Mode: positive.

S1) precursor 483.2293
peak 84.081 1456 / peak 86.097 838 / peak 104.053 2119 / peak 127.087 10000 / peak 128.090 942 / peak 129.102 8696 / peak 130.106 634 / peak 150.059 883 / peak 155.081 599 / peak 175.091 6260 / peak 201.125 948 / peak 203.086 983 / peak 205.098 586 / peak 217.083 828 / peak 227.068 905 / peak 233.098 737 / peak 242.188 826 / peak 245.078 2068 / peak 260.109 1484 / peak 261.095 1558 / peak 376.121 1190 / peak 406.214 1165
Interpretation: Low-mass fragments fit 86.097 C5H12N+, 84.081 C5H10N+. No formula scored well. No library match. Observed at 171 s.

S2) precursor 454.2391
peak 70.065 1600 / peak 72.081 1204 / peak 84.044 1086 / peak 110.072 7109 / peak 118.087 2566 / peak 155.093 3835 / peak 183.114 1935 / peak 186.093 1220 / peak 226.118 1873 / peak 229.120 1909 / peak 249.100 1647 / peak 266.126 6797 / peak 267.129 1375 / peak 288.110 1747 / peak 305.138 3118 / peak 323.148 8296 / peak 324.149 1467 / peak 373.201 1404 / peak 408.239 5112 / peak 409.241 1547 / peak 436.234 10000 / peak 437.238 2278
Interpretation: Low-mass fragments fit 118.087 C5H12NO2+, 72.081 C4H10N+, 70.065 C4H8N+. Commonly read as 70.065 (proline immonium), though other structures fit. No formula scored well. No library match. Observed at 170 s.

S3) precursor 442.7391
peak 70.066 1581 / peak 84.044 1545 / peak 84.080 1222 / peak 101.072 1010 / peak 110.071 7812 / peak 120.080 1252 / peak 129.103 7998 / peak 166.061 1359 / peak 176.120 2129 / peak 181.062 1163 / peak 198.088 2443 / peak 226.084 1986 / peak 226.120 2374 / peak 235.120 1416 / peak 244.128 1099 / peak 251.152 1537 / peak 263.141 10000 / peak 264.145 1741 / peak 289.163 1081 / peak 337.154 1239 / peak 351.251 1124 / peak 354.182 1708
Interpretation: Low-mass fragments fit 101.072 C4H9N2O+, 84.080 C5H10N+, 70.066 C4H8N+. Commonly read as 70.066 (proline immonium), though other structures fit. No formula scored well. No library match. Observed at 167 s.

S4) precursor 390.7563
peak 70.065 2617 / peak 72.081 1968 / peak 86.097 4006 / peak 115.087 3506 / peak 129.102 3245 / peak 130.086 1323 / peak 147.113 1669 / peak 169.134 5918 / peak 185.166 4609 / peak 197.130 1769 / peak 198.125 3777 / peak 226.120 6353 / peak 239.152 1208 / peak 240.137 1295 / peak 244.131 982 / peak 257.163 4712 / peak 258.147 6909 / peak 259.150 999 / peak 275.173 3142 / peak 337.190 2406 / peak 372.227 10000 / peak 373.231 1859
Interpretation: Low-mass fragments fit 115.087 C5H11N2O+, 86.097 C5H12N+, 72.081 C4H10N+, 70.065 C4H8N+. Commonly read as 86.097 (leucine or isoleucine immonium), 70.065 (proline immonium), though other structures fit. No formula scored well. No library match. Observed at 167 s.

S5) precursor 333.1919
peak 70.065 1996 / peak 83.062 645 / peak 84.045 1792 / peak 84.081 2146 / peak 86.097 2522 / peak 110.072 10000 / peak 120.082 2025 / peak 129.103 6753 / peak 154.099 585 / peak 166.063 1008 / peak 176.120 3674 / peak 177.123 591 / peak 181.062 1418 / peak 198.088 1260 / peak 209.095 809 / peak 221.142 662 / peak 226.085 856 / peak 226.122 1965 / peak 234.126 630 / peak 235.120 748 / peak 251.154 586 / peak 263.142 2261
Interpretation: Low-mass fragments fit 86.097 C5H12N+, 84.081 C5H10N+, 84.045 C4H6NO+, 83.062 C4H7N2+, 70.065 C4H8N+. Commonly read as 86.097 (leucine or isoleucine immonium), 84.081 (lysine or pipecolate immonium), 84.045 (glutamate or glutamine fragment), though other structures fit. No formula scored well. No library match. Observed at 183 s.

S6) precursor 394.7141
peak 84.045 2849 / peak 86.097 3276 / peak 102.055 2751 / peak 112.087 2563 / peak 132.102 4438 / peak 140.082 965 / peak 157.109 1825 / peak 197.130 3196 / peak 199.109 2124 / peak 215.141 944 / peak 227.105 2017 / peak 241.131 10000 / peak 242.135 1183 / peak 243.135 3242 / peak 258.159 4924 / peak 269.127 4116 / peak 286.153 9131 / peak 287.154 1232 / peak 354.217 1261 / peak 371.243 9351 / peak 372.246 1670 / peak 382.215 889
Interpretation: Low-mass fragments fit 102.055 C4H8NO2+, 86.097 C5H12N+. Commonly read as 86.097 (leucine or isoleucine immonium), though other structures fit. No formula scored well. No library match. Observed at 173 s.

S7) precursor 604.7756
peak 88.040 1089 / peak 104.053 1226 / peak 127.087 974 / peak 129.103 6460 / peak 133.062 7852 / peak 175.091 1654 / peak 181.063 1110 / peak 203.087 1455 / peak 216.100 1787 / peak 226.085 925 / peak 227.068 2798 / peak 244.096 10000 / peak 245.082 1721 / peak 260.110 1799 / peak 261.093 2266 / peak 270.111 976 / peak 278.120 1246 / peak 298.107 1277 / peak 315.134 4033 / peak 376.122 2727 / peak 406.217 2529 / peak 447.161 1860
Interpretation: Low-mass fragments fit 88.040 C3H6NO2+. No formula scored well. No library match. Observed at 183 s.

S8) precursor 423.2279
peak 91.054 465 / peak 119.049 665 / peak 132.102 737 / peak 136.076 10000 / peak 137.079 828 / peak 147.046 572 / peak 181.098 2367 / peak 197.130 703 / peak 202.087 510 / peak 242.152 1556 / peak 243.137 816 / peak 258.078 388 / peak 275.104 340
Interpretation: Best ion formula, uncertain: C20H31N4O6+. A better scan would help confirm this. Observed at 173 s.
Possible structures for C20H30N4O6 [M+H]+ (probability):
NCCCCN(CCCN)C(=O)C(Cc1ccc(O)cc1)NC(=O)C1OC1C(=O)O, p=0.10
Tyr-Gln-Leu, CC(C)CC(NC(=O)C(CCC(N)=O)NC(=O)C(N)Cc1ccc(O)cc1)C(=O)O, p=0.07
Gln-Tyr-Ile, CCC(C)C(NC(=O)C(Cc1ccc(O)cc1)NC(=O)C(N)CCC(N)=O)C(=O)O, p=0.03
something else, p=0.80
Fragment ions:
m/z 202.087 C12H12NO2+
m/z 197.130 C10H17N2O2+
m/z 181.098 C9H13N2O2+
m/z 147.046 C9H7O2+
m/z 136.076 C8H10NO+
m/z 132.102 C6H14NO2+
m/z 119.049 C8H7O+
m/z 91.054 C7H7+

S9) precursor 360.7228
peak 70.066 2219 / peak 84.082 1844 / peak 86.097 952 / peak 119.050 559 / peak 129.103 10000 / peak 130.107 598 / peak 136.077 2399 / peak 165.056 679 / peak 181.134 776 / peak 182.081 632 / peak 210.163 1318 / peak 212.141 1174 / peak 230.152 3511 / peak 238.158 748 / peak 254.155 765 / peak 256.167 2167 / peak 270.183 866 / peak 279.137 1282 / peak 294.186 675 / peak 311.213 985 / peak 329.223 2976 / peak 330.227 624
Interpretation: Low-mass fragments fit 86.097 C5H12N+, 84.082 C5H10N+, 70.066 C4H8N+. Commonly read as 84.082 (lysine or pipecolate immonium), 70.066 (proline immonium), though other structures fit. No formula scored well. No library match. Observed at 180 s.

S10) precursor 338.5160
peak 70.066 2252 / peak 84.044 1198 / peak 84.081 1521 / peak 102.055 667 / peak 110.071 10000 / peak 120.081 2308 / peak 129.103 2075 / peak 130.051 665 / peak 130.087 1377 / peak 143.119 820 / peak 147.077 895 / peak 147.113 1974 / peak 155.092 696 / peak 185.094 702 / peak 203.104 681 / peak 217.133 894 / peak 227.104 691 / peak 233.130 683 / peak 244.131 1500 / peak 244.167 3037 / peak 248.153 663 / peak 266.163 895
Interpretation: Low-mass fragments fit 102.055 C4H8NO2+, 84.081 C5H10N+, 70.066 C4H8N+. Commonly read as 84.081 (lysine or pipecolate immonium), 70.066 (proline immonium), though other structures fit. No formula scored well. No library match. Observed at 163 s.

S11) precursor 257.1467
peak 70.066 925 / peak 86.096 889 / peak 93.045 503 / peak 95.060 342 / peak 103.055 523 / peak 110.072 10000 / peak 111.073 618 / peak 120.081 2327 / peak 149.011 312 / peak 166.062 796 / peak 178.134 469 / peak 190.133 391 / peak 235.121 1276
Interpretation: Low-mass fragments fit 86.096 C5H12N+, 70.066 C4H8N+. No formula scored well. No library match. Observed at 172 s.

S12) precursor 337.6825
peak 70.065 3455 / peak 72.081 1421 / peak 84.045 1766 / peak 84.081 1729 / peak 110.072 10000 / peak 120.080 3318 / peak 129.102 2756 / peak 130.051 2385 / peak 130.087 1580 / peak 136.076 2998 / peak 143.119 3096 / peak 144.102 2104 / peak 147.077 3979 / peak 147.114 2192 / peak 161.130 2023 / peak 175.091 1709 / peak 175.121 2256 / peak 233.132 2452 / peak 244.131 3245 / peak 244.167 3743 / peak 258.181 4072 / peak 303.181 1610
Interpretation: Low-mass fragments fit 84.081 C5H10N+, 72.081 C4H10N+, 70.065 C4H8N+. Commonly read as 84.081 (lysine or pipecolate immonium), 70.065 (proline immonium), though other structures fit. No formula scored well. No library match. Observed at 166 s.

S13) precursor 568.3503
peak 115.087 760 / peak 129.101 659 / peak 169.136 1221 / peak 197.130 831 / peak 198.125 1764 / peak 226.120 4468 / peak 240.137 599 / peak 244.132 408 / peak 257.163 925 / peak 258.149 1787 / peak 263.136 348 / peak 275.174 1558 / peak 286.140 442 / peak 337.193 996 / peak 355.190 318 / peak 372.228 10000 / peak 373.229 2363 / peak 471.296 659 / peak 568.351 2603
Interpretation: [M+H]+ of C26H45N7O7; a weak lead is CC(C)C(NC(=O)C1CCCN1)C(=O)N1CCCC1C(=O)NC(CCC(N)=O)C(=O)NC(CCCCN)C(=O)O or something close to it. Class: Polypeptides. A better scan would help confirm this. Observed at 166 s.
Possible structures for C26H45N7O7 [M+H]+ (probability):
CC(C)C(NC(=O)C1CCCN1)C(=O)N1CCCC1C(=O)NC(CCC(N)=O)C(=O)NC(CCCCN)C(=O)O, p=0.68
something else, p=0.32
Fragment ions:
m/z 568.351 C26H46N7O7+ precursor
m/z 471.296 C21H39N6O6+
m/z 197.130 C10H17N2O2+
m/z 115.087 C5H11N2O+

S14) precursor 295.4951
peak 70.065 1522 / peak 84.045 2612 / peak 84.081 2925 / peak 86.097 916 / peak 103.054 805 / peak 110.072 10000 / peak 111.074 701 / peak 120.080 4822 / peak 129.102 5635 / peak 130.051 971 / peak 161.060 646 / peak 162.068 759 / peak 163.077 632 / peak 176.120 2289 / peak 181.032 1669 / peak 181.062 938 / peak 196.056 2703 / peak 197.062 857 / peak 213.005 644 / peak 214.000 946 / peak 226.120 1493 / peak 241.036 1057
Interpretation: Low-mass fragments fit 86.097 C5H12N+, 84.081 C5H10N+, 70.065 C4H8N+. Commonly read as 84.081 (lysine or pipecolate immonium), 70.065 (proline immonium), though other structures fit. No formula scored well. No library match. Observed at 168 s.

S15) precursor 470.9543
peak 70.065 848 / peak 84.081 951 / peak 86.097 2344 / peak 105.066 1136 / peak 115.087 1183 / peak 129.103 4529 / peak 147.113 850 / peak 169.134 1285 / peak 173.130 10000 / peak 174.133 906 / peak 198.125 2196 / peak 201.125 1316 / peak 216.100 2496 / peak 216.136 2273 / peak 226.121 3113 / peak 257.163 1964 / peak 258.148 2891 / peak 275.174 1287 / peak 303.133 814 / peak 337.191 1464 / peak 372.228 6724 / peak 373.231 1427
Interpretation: Low-mass fragments fit 115.087 C5H11N2O+, 86.097 C5H12N+, 84.081 C5H10N+, 70.065 C4H8N+. Commonly read as 86.097 (leucine or isoleucine immonium), though other structures fit. No formula scored well. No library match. Observed at 178 s.

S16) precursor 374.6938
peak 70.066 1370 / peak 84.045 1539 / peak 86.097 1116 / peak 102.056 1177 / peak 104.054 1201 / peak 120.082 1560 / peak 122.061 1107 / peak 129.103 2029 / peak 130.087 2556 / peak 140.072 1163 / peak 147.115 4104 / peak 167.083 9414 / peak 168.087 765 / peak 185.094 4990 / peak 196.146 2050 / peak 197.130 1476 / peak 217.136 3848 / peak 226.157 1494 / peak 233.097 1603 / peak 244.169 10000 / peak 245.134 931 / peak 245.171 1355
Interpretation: Low-mass fragments fit 102.056 C4H8NO2+, 86.097 C5H12N+, 70.066 C4H8N+. No formula scored well. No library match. Observed at 182 s.

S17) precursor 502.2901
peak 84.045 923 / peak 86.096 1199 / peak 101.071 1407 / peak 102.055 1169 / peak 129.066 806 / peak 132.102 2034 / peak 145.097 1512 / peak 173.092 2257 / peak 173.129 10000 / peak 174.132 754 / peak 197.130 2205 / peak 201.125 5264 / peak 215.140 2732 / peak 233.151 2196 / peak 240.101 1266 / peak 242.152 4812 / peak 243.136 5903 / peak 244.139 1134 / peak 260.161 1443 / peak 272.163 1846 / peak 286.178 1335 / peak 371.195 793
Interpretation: Best ion formula, uncertain: C22H40N5O8+. A better scan would help confirm this. Observed at 171 s.
Fragment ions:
m/z 286.178 C13H24N3O4+
m/z 215.140 C10H19N2O3+
m/z 201.125 C9H17N2O3+
m/z 197.130 C10H17N2O2+
m/z 173.129 C8H17N2O2+
m/z 173.092 C7H13N2O3+
m/z 145.097 C6H13N2O2+
m/z 132.102 C6H14NO2+
m/z 129.066 C5H9N2O2+
m/z 102.055 C4H8NO2+
m/z 101.071 C4H9N2O+
m/z 86.096 C5H12N+
m/z 84.045 C4H6NO+

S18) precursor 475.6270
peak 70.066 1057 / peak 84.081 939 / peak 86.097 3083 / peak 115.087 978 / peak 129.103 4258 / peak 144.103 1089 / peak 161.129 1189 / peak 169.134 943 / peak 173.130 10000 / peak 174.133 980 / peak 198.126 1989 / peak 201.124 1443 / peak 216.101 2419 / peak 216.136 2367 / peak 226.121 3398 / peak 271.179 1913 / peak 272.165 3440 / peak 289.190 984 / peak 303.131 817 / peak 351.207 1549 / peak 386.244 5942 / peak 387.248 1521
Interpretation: Low-mass fragments fit 115.087 C5H11N2O+, 86.097 C5H12N+, 84.081 C5H10N+, 70.066 C4H8N+. Commonly read as 86.097 (leucine or isoleucine immonium), though other structures fit. No formula scored well. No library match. Observed at 183 s.

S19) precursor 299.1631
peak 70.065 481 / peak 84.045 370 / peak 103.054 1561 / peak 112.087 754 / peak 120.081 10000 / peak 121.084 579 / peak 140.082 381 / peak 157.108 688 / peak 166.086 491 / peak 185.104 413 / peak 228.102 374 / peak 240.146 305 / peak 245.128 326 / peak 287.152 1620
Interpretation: No formula scored well. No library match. Observed at 162 s.

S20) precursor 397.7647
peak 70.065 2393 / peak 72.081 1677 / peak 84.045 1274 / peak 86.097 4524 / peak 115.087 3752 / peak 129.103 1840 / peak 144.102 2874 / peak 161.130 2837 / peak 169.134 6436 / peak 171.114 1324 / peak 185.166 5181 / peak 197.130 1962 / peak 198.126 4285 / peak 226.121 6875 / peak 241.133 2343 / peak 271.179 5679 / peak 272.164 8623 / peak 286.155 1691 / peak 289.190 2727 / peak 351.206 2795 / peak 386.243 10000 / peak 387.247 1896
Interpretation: Low-mass fragments fit 115.087 C5H11N2O+, 86.097 C5H12N+, 72.081 C4H10N+, 70.065 C4H8N+. Commonly read as 86.097 (leucine or isoleucine immonium), 70.065 (proline immonium), though other structures fit. No formula scored well. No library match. Observed at 176 s.

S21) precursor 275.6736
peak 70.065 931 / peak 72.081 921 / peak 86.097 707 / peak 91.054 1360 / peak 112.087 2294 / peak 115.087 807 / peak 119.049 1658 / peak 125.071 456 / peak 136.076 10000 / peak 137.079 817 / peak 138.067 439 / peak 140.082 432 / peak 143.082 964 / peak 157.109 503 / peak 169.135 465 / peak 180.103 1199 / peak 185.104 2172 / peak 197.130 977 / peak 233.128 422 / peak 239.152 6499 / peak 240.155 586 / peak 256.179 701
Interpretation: Low-mass fragments fit 72.081 C4H10N+, 70.065 C4H8N+. No formula scored well. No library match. Observed at 165 s.

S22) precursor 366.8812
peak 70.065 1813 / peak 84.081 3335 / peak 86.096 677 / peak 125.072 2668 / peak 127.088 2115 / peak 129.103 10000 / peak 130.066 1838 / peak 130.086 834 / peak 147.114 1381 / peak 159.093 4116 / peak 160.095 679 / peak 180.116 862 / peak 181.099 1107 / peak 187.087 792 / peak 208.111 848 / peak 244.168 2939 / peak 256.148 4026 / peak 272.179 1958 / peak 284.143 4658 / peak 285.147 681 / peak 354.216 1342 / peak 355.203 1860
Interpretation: Low-mass fragments fit 86.096 C5H12N+, 84.081 C5H10N+, 70.065 C4H8N+. Commonly read as 84.081 (lysine or pipecolate immonium), 70.065 (proline immonium), though other structures fit. No formula scored well. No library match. Observed at 181 s.

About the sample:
Organism or sample type: Mus musculus
Acquired on: impact
Run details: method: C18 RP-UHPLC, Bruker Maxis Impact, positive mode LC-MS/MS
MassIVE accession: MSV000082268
